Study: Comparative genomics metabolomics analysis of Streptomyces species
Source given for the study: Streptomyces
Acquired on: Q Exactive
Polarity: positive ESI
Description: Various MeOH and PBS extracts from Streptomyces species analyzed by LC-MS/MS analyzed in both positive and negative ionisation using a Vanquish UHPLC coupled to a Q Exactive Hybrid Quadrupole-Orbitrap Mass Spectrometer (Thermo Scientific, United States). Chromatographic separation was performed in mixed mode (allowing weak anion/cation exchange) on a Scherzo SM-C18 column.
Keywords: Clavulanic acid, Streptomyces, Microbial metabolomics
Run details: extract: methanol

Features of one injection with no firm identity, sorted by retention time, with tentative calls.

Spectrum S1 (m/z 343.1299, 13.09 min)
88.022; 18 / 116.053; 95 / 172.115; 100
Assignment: Tentative formulas, best first: C13H24N2NaO5S+ (score 0.08, explains 95%).

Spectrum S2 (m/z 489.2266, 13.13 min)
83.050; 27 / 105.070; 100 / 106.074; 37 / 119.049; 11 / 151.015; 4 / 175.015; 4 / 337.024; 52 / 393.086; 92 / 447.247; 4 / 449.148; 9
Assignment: By mass alone: 105.070 C8H9+, 83.050 C5H7O+.

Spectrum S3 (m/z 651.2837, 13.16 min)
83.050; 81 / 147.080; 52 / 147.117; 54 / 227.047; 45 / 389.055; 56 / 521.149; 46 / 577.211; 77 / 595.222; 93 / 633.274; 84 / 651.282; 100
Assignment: Mass differences fit H2O to 633.274, C4H8 to 595.222. By mass alone: 147.117 C11H15+, 147.080 C10H11O+, 83.050 C5H7O+. Tentative formulas, best first: C40H40N2NaO5+ (score 0.44, explains 100%); C27H48NaO16+ (score 0.44, explains 100%).
